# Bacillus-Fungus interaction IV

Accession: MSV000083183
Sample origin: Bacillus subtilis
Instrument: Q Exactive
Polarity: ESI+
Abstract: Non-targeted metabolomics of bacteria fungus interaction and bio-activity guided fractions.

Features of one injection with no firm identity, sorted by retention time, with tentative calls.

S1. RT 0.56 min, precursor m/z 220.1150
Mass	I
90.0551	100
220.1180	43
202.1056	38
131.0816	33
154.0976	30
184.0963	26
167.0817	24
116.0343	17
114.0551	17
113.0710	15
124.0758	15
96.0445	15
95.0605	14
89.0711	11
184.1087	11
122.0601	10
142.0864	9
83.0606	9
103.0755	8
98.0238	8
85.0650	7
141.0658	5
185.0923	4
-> Neutral losses: H2O to 202.1056. Fragments with one fitting formula: 113.0710 C5H9N2O+, 95.0605 C5H7N2+. Formula: undetermined. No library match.

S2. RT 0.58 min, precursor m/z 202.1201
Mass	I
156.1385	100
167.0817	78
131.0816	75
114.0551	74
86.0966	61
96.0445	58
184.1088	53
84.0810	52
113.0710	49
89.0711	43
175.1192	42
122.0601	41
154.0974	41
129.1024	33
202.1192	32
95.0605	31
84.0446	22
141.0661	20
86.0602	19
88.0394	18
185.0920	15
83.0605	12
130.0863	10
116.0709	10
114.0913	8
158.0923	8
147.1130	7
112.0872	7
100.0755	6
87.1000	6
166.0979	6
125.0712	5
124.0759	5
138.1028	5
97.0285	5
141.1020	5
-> Best ion formula, uncertain: C8H16N3O3+. (p = 0.63).
Assigned peaks: 202.1192: precursor | 185.0920: C8H13N2O3+ loss of NH3 | 184.1088: C8H14N3O2+ loss of H2O | 167.0817: C8H11N2O2+ loss of H2O + NH3 | 166.0979: C8H12N3O+ loss of 2 H2O | 158.0923: C6H12N3O2+ loss of C2H4O | 154.0974: C7H12N3O+ loss of CH4O2 | 147.1130: C6H15N2O2+ loss of C2HNO | 141.1020: C7H13N2O+ loss of CH3NO2 | 141.0661: C6H9N2O2+ loss of C2H7NO | 138.1028: C7H12N3+ loss of CH2O2 + H2O | 131.0816: C5H11N2O2+ loss of C3H5NO | 130.0863: C6H12NO2+ loss of C2H4N2O | 129.1024: C6H13N2O+ loss of C2H3NO2 | 125.0712: C6H9N2O+ loss of C2H7NO2 | 124.0759: C7H10NO+ loss of CH6N2O2 | 122.0601: C7H8NO+ loss of CH8N2O2 | 116.0709: C5H10NO2+ loss of C3H6N2O | 114.0913: C6H12NO+ loss of C2H4N2O2 | 114.0551: C5H8NO2+ loss of C3H8N2O | 113.0710: C5H9N2O+ loss of C3H7NO2 | 112.0872: C5H10N3+ loss of C3H6O3 | 100.0755: C5H10NO+ | 97.0285: C5H5O2+ | 96.0445: C5H6NO+ | 95.0605: C5H7N2+ | 89.0711: C3H9N2O+ | 88.0394: C3H6NO2+ | 86.0966: C5H12N+ | 86.0602: C4H8NO+ | 84.0810: C5H10N+ | 84.0446: C4H6NO+ | 83.0605: C4H7N2+

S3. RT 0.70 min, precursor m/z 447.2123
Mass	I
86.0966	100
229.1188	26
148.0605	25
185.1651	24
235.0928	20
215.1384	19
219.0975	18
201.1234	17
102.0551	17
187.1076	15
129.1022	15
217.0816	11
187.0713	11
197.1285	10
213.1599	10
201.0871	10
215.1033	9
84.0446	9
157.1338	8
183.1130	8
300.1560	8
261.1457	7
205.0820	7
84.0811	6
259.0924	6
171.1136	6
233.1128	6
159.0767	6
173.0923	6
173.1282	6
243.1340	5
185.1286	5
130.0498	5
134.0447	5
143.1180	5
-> Fragments with one fitting formula: 173.0923 C7H13N2O3+, 159.0767 C6H11N2O3+, 157.1338 C8H17N2O+, 130.0498 C5H8NO3+, 129.1022 C6H13N2O+, 102.0551 C4H8NO2+, 86.0966 C5H12N+, 84.0811 C5H10N+, 84.0446 C4H6NO+. Often a marker: 86.0966 (leucine or isoleucine immonium); isomers are possible. Ranked ion formulas (unconfirmed): C23H31N2O7+, score 0.21. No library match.

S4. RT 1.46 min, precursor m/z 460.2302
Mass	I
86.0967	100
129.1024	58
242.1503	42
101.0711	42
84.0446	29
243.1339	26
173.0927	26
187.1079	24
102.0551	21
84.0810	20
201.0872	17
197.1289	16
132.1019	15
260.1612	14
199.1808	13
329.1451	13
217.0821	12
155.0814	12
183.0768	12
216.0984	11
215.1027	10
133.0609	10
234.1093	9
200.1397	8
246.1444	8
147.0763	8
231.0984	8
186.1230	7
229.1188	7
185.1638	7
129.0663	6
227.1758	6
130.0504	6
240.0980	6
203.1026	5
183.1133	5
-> Fragments with one fitting formula: 173.0927 C7H13N2O3+, 147.0763 C5H11N2O3+, 132.1019 C6H14NO2+, 130.0504 C5H8NO3+, 129.1024 C6H13N2O+, 129.0663 C5H9N2O2+, 102.0551 C4H8NO2+, 101.0711 C4H9N2O+, 86.0967 C5H12N+, 84.0810 C5H10N+, 84.0446 C4H6NO+. Often a marker: 86.0967 (leucine or isoleucine immonium), 84.0810 (lysine or pipecolate immonium), 84.0446 (glutamate or glutamine fragment); isomers are possible. Ranked ion formulas (unconfirmed): C20H34N3O9+, score 0.24; C21H38N3O4S2+, score 0.18. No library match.

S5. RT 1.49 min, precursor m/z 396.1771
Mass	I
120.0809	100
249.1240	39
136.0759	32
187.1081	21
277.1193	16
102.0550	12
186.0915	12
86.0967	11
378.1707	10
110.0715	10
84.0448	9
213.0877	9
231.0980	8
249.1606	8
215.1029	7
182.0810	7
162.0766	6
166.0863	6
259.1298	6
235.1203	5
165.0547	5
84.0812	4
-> Tentatively Phe-Glu-Thr, CC(O)C(NC(=O)C(CCC(=O)O)NC(=O)C(N)Cc1ccccc1)C(=O)O or a related isomer (C18H25N3O7, [M+H]+). (p = 0.52).
Assigned peaks: 277.1193: C14H17N2O4+ | 259.1298: C11H19N2O5+ | 249.1606: C14H21N2O2+ | 249.1240: C13H17N2O3+ | 231.0980: C9H15N2O5+ | 215.1029: C9H15N2O4+ | 213.0877: C9H13N2O4+ | 187.1081: C8H15N2O3+ | 186.0915: C12H12NO+ | 182.0810: C9H12NO3+ | 166.0863: C9H12NO2+ | 165.0547: C9H9O3+ | 162.0766: C6H12NO4+ | 136.0759: C8H10NO+ | 120.0809: C8H10N+ | 110.0715: C5H8N3+ | 102.0550: C4H8NO2+ | 86.0967: C5H12N+ | 84.0812: C5H10N+ | 84.0448: C4H6NO+
Chance of each structure for C18H25N3O7 [M+H]+: 40% Phe-Glu-Thr, CC(O)C(NC(=O)C(CCC(=O)O)NC(=O)C(N)Cc1ccccc1)C(=O)O | 20% Glu-Phe-Thr, CC(O)C(NC(=O)C(Cc1ccccc1)NC(=O)C(N)CCC(=O)O)C(=O)O | 40% none of these

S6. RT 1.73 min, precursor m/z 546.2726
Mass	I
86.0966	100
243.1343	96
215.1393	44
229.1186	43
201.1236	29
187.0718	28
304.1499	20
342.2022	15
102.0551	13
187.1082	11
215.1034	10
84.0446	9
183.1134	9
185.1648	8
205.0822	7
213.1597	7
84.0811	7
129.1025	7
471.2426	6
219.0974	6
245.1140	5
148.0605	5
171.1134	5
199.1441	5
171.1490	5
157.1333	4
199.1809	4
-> Fragments with one fitting formula: 171.1134 C8H15N2O2+, 129.1025 C6H13N2O+, 102.0551 C4H8NO2+, 86.0966 C5H12N+, 84.0811 C5H10N+, 84.0446 C4H6NO+. Often a marker: 86.0966 (leucine or isoleucine immonium); isomers are possible. Formula: undetermined. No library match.

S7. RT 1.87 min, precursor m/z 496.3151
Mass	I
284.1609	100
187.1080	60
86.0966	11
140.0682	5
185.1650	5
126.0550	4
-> Fragments with one fitting formula: 86.0966 C5H12N+. Ranked ion formulas (unconfirmed): C27H43N3NaO4+, score 0.17. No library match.

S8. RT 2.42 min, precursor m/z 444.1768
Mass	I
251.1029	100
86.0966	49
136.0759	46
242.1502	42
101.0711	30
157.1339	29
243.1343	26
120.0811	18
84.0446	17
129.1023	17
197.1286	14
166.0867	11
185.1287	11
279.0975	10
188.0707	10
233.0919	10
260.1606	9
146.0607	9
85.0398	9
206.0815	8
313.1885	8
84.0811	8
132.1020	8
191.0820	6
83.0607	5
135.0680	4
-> Tentatively Asp-Tyr-Phe, NC(CC(=O)O)C(=O)NC(Cc1ccc(O)cc1)C(=O)NC(Cc1ccccc1)C(=O)O or a related isomer (C22H25N3O7, [M+H]+). Likely class: Polypeptides. (p = 0.66).
Assigned peaks: 279.0975: C13H15N2O5+ | 251.1029: C12H15N2O4+ | 243.1343: C11H19N2O4+ | 242.1502: C11H20N3O3+ | 233.0919: C12H13N2O3+ | 206.0815: C11H12NO3+ | 197.1286: C10H17N2O2+ | 191.0820: C10H11N2O2+ | 188.0707: C11H10NO2+ | 185.1287: C9H17N2O2+ | 166.0867: C9H12NO2+ | 157.1339: C8H17N2O+ | 146.0607: C9H8NO+ | 136.0759: C8H10NO+ | 132.1020: C6H14NO2+ | 129.1023: C6H13N2O+ | 120.0811: C8H10N+ | 101.0711: C4H9N2O+ | 86.0966: C5H12N+ | 85.0398: C3H5N2O+ | 84.0811: C5H10N+ | 84.0446: C4H6NO+ | 83.0607: C4H7N2+
Chance of each structure for C22H25N3O7 [M+H]+: 66% Asp-Tyr-Phe, NC(CC(=O)O)C(=O)NC(Cc1ccc(O)cc1)C(=O)NC(Cc1ccccc1)C(=O)O | 34% none of these
